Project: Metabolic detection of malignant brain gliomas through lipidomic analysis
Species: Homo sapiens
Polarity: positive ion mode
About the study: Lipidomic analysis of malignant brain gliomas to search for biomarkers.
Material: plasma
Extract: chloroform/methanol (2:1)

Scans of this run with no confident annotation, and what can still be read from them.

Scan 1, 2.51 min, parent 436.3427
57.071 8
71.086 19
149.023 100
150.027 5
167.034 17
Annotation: Ion C26H46NO4+, likely [M+NH4]+ of C26H42O4; structure open. Class: Benzene and substituted derivatives. (p = 0.93).
Annotated peaks: 57.071 C4H9+ | 71.086 C5H11+ | 149.023 C8H5O3+ | 167.034 C8H7O4+
Chance of each structure for C26H42O4 [M+NH4]+: Dinonyl phthalate, CCCCCCCCCOC(=O)c1ccccc1C(=O)OCCCCCCCCC (0.11) | Octyl decyl phthalate, CCCCCCCCCCOC(=O)c1ccccc1C(=O)OCCCCCCCC (0.05) | 1-O-heptyl 2-O-undecyl benzene-1,2-dicarboxylate, CCCCCCCCCCCOC(=O)c1ccccc1C(=O)OCCCCCCC (0.04) | bis(2-ethylheptyl) benzene-1,2-dicarboxylate, CCCCCC(CC)COC(=O)c1ccccc1C(=O)OCC(CC)CCCCC (0.03) | something else (0.77)

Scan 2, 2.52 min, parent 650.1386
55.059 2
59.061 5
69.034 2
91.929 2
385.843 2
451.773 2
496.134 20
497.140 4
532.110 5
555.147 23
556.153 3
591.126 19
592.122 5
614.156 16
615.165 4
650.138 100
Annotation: Small ions: 69.034 C4H5O+, 59.061 C2H7N2+.

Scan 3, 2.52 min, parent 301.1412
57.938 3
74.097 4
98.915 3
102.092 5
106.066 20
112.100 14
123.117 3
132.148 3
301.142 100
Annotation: Small ions: 123.117 C9H15+, 106.066 C7H8N+, 74.097 C4H12N+.

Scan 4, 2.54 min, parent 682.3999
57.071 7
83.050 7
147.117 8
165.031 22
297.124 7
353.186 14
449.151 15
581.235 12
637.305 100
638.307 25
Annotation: Small ions: 147.117 C11H15+, 83.050 C5H7O+, 57.071 C4H9+.

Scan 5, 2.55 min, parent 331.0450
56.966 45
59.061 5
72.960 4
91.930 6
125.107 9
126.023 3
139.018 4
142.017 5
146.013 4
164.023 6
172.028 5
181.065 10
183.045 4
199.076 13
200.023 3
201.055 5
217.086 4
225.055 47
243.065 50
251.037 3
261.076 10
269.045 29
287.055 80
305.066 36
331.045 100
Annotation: Mass differences fit CO2 to 287.055. Small ions: 125.107 C7H13N2+, 59.061 C2H7N2+.

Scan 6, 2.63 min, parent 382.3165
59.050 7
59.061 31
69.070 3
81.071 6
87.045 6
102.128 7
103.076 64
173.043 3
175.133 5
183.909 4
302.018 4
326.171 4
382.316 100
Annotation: Small ions: 102.128 C6H16N+, 87.045 C4H7O2+, 81.071 C6H9+, 69.070 C5H9+, 59.061 C2H7N2+, 59.050 C3H7O+. Tentative formulas, best first: C20H40N5O2+ (78% of fragment height).

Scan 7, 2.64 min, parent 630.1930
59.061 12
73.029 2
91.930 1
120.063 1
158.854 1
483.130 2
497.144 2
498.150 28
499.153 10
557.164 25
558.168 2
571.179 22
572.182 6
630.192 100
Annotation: Small ions: 73.029 C3H5O2+, 59.061 C2H7N2+.

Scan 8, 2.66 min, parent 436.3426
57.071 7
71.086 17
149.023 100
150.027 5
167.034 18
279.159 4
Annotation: Ion C26H46NO4+, likely [M+NH4]+ of C26H42O4; structure open. Class: Benzene and substituted derivatives. (p = 0.93).
Annotated peaks: 57.071 C4H9+ | 71.086 C5H11+ | 149.023 C8H5O3+ | 167.034 C8H7O4+ | 279.159 C16H23O4+
Chance of each structure for C26H42O4 [M+NH4]+: Dinonyl phthalate, CCCCCCCCCOC(=O)c1ccccc1C(=O)OCCCCCCCCC (0.11) | Octyl decyl phthalate, CCCCCCCCCCOC(=O)c1ccccc1C(=O)OCCCCCCCC (0.05) | 1-O-heptyl 2-O-undecyl benzene-1,2-dicarboxylate, CCCCCCCCCCCOC(=O)c1ccccc1C(=O)OCCCCCCC (0.04) | bis(2-ethylheptyl) benzene-1,2-dicarboxylate, CCCCCC(CC)COC(=O)c1ccccc1C(=O)OCC(CC)CCCCC (0.03) | something else (0.77)

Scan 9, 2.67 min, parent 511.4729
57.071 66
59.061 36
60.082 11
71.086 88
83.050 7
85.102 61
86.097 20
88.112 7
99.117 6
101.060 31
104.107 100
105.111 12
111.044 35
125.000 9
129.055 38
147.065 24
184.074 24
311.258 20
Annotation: Small ions: 104.107 C5H14NO+, 99.117 C7H15+, 88.112 C5H14N+, 86.097 C5H12N+, 85.102 C6H13+, 83.050 C5H7O+, 71.086 C5H11+, 60.082 C3H10N+, 59.061 C2H7N2+, 57.071 C4H9+. Commonly read as 104.107 (choline), though other structures fit.

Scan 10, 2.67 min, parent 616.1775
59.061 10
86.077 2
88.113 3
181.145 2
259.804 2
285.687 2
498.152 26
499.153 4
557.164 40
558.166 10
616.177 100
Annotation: Small ions: 88.113 C5H14N+, 59.061 C2H7N2+.

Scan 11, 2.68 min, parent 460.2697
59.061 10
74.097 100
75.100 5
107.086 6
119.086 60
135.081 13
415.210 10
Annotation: Small ions: 119.086 C9H11+, 107.086 C8H11+, 74.097 C4H12N+, 59.061 C2H7N2+. Tentative formulas, best first: C27H34N5O2+ (85% of fragment height). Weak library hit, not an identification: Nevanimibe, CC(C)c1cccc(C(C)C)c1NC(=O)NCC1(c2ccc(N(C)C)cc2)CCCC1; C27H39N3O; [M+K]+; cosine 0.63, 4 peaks.

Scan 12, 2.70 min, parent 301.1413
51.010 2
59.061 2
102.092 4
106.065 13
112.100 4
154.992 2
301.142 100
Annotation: Small ions: 106.065 C7H8N+, 59.061 C2H7N2+.

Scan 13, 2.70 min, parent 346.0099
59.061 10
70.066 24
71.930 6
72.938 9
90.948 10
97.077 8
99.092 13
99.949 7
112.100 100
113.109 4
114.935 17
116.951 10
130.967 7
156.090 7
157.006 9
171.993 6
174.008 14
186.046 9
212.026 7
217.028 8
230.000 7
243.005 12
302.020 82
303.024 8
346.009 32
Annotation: Probably not a sample metabolite as such: iron adduct ion, FeC10H14N2O8+. (p = 0.56)

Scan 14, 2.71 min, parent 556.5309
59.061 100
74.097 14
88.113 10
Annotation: Small ions: 88.113 C5H14N+, 74.097 C4H12N+, 59.061 C2H7N2+.

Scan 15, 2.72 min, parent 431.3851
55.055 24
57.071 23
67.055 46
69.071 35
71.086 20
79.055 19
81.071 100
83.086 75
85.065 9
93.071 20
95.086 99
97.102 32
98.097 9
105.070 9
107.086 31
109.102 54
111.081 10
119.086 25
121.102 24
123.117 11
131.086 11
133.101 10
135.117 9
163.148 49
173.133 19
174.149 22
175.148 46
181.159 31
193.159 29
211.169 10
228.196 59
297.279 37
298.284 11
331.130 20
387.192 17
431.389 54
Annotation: Small ions: 173.133 C13H17+, 163.148 C12H19+, 135.117 C10H15+, 133.101 C10H13+, 131.086 C10H11+, 123.117 C9H15+, 121.102 C9H13+, 119.086 C9H11+, 109.102 C8H13+, 107.086 C8H11+, 105.070 C8H9+, 98.097 C6H12N+, 97.102 C7H13+, 95.086 C7H11+, 93.071 C7H9+, 85.065 C5H9O+, 83.086 C6H11+, 81.071 C6H9+, 79.055 C6H7+, 71.086 C5H11+, 69.071 C5H9+, 67.055 C5H7+, 57.071 C4H9+, 55.055 C4H7+. Tentative formulas, best first: C24H51N2O4+ (100% of fragment height).

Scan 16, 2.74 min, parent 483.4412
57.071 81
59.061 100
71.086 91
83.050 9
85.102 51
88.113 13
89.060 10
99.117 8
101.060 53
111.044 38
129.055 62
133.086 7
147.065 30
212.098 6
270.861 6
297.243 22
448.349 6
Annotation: Ion C30H59O4+, likely [M+H]+ of C30H58O4; structure open. Class: Fatty Acyls. (p = 0.97).
Annotated peaks: 57.071 C4H9+ | 71.086 C5H11+ | 83.050 C5H7O+ | 85.102 C6H13+ | 99.117 C7H15+ | 101.060 C5H9O2+ | 111.044 C6H7O2+ | 129.055 C6H9O3+ | 147.065 C6H11O4+ | 297.243 C18H33O3+
Chance of each structure for C30H58O4 [M+H]+: bis(10-methylundecyl) hexanedioate, CC(C)CCCCCCCCCOC(=O)CCCCC(=O)OCCCCCCCCCC(C)C (0.24) | didodecyl hexanedioate, CCCCCCCCCCCCOC(=O)CCCCC(=O)OCCCCCCCCCCCC (0.09) | bis(2-ethyldecyl) hexanedioate, CCCCCCCCC(CC)COC(=O)CCCCC(=O)OCC(CC)CCCCCCCC (0.05) | bis(2-butyloctyl) hexanedioate, CCCCCCC(CCCC)COC(=O)CCCCC(=O)OCC(CCCC)CCCCCC (0.04) | something else (0.58)
